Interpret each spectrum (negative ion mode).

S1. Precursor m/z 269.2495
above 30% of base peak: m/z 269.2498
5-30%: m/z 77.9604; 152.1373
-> Tentative composition C17H33O2-. A better scan would help confirm this. Elutes at 0.6 min. Energy setting: 40.

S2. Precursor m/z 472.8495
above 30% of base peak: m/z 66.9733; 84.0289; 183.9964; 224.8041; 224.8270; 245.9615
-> Likely inorganic or metal-containing ion. Estimated probability 0.65. Elutes at 0.6 min. Energy setting: 40.

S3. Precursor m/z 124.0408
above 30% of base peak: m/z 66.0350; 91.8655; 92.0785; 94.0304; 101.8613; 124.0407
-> Likely formula C6H7NO2 ([M-H]-, ion C6H6NO2-). Estimated probability 0.89. Elutes at 0.6 min. Energy setting: 40.
Fragment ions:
- m/z 124.0407 precursor
- m/z 94.0304 C5H4NO- loss of CH2O
- m/z 66.0350 C4H4N- loss of C2H2O2
Chance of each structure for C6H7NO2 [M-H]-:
- 5-(hydroxymethyl)-1H-pyrrole-2-carbaldehyde, O=Cc1ccc(CO)[nH]1 (0.24)
- 3-Hydroxypyridine-2-methanol, OCc1ncccc1O (0.05)
- something else (0.71)

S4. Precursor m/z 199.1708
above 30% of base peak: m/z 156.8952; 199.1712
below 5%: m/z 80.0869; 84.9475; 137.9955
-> Ion formula C12H23O2-; adduct and structure open. Elutes at 0.6 min. Energy setting: 40.

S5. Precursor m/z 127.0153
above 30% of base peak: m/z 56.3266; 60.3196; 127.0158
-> Tentative composition C4H3N2O3-. A better scan would help confirm this. Much of the strong signal is not assigned to this ion. Elutes at 0.6 min. Energy setting: 40.

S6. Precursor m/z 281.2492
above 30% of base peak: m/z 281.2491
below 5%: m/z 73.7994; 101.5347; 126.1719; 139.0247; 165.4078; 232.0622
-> Tentative composition C18H33O2-. A better scan would help confirm this. Elutes at 0.7 min. Energy setting: 40.

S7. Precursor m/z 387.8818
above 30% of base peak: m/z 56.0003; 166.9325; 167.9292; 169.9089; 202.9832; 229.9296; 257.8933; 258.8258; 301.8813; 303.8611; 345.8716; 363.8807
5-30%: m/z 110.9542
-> Likely inorganic or metal-containing ion. Estimated probability 0.80. Elutes at 0.7 min. Energy setting: 40.

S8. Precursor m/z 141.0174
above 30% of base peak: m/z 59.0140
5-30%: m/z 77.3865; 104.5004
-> Reads as salt cluster ion (C4H6O4Na-). A better scan would help confirm this. Estimated probability 0.95. Elutes at 0.7 min. Energy setting: 40.

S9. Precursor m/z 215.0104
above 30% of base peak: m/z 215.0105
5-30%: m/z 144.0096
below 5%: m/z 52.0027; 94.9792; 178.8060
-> Tentative composition C10H3N2O4-. Estimated probability 0.85. Elutes at 0.7 min. Energy setting: 40.
Chance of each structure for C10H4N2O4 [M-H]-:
- pyrrolo[3,4-f]isoindole-1,3,5,7-tetrone, O=c1[nH]c(=O)c2cc3c(=O)[nH]c(=O)c3cc12 (0.42)
- 1,7-dihydropyrrolo[3,2-f]indole-2,3,5,6-tetrone, O=c1[nH]c2cc3[nH]c(=O)c(=O)c3cc2c1=O (0.08)
- 1,5-dihydropyrrolo[2,3-f]indole-2,3,6,7-tetrone, O=c1[nH]c2cc3c(=O)c(=O)[nH]c3cc2c1=O (0.06)
- something else (0.44)

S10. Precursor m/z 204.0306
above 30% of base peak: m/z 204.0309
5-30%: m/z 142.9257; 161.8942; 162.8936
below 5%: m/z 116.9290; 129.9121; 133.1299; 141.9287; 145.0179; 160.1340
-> Likely inorganic or metal-containing ion. Estimated probability 0.80. Elutes at 0.8 min. Energy setting: 40.

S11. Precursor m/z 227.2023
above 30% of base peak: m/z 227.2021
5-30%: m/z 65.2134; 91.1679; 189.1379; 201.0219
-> Tentative composition C14H27O2-. A better scan would help confirm this. Elutes at 0.8 min. Energy setting: 40.

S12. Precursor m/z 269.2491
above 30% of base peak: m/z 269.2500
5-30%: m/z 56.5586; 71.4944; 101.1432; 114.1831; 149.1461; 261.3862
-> Tentative composition C17H33O2-. A better scan would help confirm this. Elutes at 0.8 min. Energy setting: 40.

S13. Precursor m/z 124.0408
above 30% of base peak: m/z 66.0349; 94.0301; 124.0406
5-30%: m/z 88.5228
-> Likely formula C6H7NO2 ([M-H]-, ion C6H6NO2-). Likely class: Organooxygen compounds. Estimated probability 0.99. Elutes at 0.8 min. Energy setting: 40.
Fragment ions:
- m/z 124.0406 precursor
- m/z 94.0301 C5H4NO- loss of CH2O
- m/z 66.0349 C4H4N- loss of C2H2O2
Chance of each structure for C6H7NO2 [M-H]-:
- 5-(hydroxymethyl)-1H-pyrrole-2-carbaldehyde, O=Cc1ccc(CO)[nH]1 (0.33)
- 4-(hydroxymethyl)-1H-pyrrole-2-carbaldehyde, O=Cc1cc(CO)c[nH]1 (0.11)
- 3-(hydroxymethyl)-1H-pyrrole-2-carbaldehyde, O=Cc1[nH]ccc1CO (0.03)
- something else (0.53)

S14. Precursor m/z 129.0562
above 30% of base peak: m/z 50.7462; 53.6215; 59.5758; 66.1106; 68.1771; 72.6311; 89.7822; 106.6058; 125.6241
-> Tentative composition C6H9O3-. A better scan would help confirm this. Much of the strong signal is not assigned to this ion. The spectrum may be mixed. Elutes at 0.8 min. Energy setting: 40.

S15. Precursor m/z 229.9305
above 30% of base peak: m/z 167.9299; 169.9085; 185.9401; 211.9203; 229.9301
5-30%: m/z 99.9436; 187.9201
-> Likely inorganic or metal-containing ion. Estimated probability 0.80. Elutes at 0.8 min. Energy setting: 40.

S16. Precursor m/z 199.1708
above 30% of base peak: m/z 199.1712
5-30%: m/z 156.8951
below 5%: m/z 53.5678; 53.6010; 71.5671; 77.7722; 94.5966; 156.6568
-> Ion formula C12H23O2-; adduct and structure open. A better scan would help confirm this. Elutes at 0.8 min. Energy setting: 40.

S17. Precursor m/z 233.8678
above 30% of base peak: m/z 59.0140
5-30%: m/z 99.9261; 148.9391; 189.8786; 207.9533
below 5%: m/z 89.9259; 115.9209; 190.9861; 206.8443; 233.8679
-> Likely inorganic or metal-containing ion. Estimated probability 0.80. Elutes at 0.8 min. Energy setting: 40.

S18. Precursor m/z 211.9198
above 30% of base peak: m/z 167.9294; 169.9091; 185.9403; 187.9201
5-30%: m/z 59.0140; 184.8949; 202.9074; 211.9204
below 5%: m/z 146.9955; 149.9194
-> Likely inorganic or metal-containing ion. Estimated probability 0.80. Elutes at 0.9 min. Energy setting: 40.

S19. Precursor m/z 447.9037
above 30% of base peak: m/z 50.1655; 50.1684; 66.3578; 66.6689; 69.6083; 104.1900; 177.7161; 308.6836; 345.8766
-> Likely inorganic or metal-containing ion. A better scan would help confirm this. Estimated probability 0.78. Elutes at 0.9 min. Energy setting: 40.

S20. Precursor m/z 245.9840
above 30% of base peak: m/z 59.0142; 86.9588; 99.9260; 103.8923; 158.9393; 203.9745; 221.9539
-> Likely inorganic or metal-containing ion. Estimated probability 0.80. Elutes at 0.9 min. Energy setting: 40.

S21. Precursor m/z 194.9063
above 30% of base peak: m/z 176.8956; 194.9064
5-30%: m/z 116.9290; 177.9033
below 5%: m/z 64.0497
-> Likely inorganic or metal-containing ion. Estimated probability 0.80. Elutes at 0.9 min. Energy setting: 40.

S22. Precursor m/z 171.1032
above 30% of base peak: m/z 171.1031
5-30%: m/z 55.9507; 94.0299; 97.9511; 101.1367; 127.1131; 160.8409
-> Tentative composition C9H15O3-. Elutes at 1.0 min. Energy setting: 40.

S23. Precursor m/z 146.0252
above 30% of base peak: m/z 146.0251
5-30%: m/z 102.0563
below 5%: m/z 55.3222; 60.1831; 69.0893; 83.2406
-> Tentative composition C8H4NO2-. A better scan would help confirm this. Elutes at 1.1 min. Energy setting: 40.

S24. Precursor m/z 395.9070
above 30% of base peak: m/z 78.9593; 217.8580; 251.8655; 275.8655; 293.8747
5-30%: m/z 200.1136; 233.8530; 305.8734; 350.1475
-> Likely inorganic or metal-containing ion. Estimated probability 0.80. Elutes at 1.1 min. Energy setting: 40.

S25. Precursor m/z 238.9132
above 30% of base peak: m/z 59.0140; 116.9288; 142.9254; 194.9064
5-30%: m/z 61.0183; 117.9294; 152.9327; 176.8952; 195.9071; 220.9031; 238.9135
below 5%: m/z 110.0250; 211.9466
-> Likely inorganic or metal-containing ion. Estimated probability 0.80. The spectrum may be mixed. Elutes at 1.1 min. Energy setting: 40.

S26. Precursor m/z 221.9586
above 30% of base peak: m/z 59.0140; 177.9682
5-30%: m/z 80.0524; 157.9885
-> Likely inorganic or metal-containing ion. A better scan would help confirm this. Estimated probability 0.78. Elutes at 1.1 min. Energy setting: 40.

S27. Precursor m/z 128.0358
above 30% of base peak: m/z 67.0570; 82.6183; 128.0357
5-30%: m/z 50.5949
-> Ion formula C5H6NO3-; adduct and structure open. A better scan would help confirm this. Elutes at 1.1 min. Energy setting: 40.

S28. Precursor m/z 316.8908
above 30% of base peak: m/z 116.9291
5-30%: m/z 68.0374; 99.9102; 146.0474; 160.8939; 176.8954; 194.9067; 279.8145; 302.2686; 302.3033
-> Likely inorganic or metal-containing ion. A better scan would help confirm this. Estimated probability 0.78. Elutes at 1.1 min. Energy setting: 40.

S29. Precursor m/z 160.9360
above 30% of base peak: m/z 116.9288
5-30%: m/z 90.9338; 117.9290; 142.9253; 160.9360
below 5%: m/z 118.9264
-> Likely inorganic or metal-containing ion. Estimated probability 0.80. Elutes at 1.1 min. Energy setting: 40.

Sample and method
Sample origin: Mus musculus
Acquired on: Thermo Q Exactive HF hybrid Orbitrap
Material: anterior cingulate cortex
Genotype: Shank3b knockout
This injection: sample source: Anterior Cingulate Cortex; chromatography: Reversed phase; Thermo Hypersil GOLD aQ (100 x 2.1mm,1.9um)
Title: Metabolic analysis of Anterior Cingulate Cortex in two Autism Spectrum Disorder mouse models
